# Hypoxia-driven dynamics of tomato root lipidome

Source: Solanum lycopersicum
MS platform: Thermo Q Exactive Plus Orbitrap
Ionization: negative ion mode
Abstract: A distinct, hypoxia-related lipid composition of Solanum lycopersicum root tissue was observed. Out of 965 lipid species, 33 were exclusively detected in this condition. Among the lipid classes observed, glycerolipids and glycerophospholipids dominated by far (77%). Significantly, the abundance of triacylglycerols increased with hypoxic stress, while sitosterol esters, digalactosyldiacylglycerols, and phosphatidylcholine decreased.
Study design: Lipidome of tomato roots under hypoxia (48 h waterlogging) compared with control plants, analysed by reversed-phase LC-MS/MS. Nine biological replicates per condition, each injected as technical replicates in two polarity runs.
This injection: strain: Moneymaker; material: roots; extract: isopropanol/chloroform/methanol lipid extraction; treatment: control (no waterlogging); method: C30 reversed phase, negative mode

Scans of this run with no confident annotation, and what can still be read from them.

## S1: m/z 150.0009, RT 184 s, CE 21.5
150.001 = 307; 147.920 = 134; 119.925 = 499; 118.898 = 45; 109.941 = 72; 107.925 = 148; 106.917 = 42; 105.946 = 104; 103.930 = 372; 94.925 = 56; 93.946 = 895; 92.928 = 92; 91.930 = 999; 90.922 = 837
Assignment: Likely inorganic or metal-containing ion. (p = 0.80) The spectrum may be mixed.

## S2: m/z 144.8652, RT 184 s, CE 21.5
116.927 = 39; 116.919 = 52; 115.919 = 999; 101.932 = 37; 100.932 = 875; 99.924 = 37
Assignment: Likely inorganic or metal-containing ion. (p = 0.80) The spectrum may be mixed.

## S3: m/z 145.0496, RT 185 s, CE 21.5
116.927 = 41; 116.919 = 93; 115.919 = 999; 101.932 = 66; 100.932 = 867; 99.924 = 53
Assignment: Likely inorganic or metal-containing ion. (p = 0.80) The spectrum may be mixed.

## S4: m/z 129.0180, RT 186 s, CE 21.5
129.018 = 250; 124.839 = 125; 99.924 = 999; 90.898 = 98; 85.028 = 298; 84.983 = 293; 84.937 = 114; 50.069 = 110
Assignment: Likely inorganic or metal-containing ion. (p = 0.80) The spectrum may be mixed.

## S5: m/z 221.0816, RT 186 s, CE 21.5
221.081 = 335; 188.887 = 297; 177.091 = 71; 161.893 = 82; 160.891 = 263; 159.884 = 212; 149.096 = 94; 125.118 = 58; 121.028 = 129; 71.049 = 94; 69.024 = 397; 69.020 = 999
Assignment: Tentative composition C12H13O4-.

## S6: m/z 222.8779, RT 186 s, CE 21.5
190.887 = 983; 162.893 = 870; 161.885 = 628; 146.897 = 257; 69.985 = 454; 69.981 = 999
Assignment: Likely inorganic or metal-containing ion. (p = 0.80)

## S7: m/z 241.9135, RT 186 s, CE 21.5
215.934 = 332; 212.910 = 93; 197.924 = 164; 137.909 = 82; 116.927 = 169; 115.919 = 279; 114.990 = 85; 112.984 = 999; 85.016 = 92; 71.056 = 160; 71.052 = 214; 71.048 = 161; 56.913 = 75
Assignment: Likely inorganic or metal-containing ion. (p = 0.80)

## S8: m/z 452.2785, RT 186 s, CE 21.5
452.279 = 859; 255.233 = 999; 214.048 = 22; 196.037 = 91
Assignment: Likely the lipid LPE 16:0 (C21H44NO7P, [M-H]-). (p = 0.78).
Peak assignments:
  196.037 C5H11NO5P-
  255.233 C16H31O2-
  452.279 precursor

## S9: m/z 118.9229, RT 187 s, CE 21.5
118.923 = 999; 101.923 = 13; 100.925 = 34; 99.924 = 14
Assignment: Likely inorganic or metal-containing ion. (p = 0.80)

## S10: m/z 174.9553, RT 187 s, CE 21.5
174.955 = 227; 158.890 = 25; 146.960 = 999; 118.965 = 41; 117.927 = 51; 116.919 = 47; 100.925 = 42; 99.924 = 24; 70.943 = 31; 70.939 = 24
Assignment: Likely inorganic or metal-containing ion. (p = 0.80)

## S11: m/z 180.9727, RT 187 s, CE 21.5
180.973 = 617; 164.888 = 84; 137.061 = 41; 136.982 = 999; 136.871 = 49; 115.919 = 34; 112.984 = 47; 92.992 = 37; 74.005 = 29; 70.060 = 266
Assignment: Likely inorganic or metal-containing ion. (p = 0.80)

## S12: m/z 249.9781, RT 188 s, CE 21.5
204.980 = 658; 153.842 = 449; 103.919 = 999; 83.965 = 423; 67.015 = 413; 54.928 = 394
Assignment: Likely inorganic or metal-containing ion. (p = 0.65) The spectrum may be mixed.

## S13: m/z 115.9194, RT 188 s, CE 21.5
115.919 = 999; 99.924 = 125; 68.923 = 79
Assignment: Likely inorganic or metal-containing ion. This scan alone may not settle the call. (p = 0.78)

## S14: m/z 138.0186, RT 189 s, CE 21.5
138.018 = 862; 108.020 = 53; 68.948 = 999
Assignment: Likely inorganic or metal-containing ion. (p = 0.80)

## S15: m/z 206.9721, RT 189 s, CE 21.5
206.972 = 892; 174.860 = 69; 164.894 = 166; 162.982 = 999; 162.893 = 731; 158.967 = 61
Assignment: Likely inorganic or metal-containing ion. (p = 0.80)

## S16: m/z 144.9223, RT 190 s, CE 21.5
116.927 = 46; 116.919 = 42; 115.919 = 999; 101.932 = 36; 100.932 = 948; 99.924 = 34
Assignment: Likely inorganic or metal-containing ion. (p = 0.80)

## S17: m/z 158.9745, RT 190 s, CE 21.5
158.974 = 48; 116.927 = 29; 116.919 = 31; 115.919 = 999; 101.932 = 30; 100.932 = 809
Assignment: Likely inorganic or metal-containing ion. (p = 0.80)

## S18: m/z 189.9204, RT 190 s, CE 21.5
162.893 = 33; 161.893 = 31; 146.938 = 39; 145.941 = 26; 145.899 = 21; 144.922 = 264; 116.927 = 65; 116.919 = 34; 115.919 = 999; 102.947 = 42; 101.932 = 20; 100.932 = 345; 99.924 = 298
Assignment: Likely inorganic or metal-containing ion. (p = 0.80)

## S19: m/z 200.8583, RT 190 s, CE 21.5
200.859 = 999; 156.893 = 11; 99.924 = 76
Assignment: Likely inorganic or metal-containing ion. This scan alone may not settle the call. (p = 0.78)

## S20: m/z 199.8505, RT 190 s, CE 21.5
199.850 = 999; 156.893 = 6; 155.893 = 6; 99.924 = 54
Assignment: Likely inorganic or metal-containing ion. This scan alone may not settle the call. (p = 0.78)

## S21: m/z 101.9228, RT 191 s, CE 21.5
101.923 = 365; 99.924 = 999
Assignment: Likely inorganic or metal-containing ion. This scan alone may not settle the call. (p = 0.78) The spectrum may be mixed.

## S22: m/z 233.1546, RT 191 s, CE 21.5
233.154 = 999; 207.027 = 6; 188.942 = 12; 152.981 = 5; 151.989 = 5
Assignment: Tentative composition C15H21O2-. Another ion of the same compound would help confirm this.

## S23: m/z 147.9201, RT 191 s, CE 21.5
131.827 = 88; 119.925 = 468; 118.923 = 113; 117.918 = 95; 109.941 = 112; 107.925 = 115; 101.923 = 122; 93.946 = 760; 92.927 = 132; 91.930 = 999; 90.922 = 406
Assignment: Likely inorganic or metal-containing ion. (p = 0.80)

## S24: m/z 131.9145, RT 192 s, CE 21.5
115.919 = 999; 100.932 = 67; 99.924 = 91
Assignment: Likely inorganic or metal-containing ion. This scan alone may not settle the call. (p = 0.78)

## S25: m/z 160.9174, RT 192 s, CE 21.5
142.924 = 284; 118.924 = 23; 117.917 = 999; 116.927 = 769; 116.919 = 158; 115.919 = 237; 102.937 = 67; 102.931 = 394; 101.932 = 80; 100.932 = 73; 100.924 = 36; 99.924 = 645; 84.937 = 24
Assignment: Likely inorganic or metal-containing ion. (p = 0.80) The spectrum may be mixed.

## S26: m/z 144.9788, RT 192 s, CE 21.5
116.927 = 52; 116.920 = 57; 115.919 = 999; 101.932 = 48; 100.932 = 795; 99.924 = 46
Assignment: Likely inorganic or metal-containing ion. (p = 0.80) The spectrum may be mixed.

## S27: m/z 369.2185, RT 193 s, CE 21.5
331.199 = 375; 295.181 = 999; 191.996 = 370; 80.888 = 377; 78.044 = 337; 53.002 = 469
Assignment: Tentative composition C22H29N2O3-. This scan alone may not settle the call.

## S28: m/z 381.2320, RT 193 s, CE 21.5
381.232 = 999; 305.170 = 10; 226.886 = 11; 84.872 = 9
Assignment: Tentative composition C18H37O6S-. Another ion of the same compound would help confirm this.

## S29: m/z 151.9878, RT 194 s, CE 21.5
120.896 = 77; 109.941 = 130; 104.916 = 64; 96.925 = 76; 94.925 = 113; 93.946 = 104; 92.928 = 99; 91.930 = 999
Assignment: Likely inorganic or metal-containing ion. (p = 0.80)
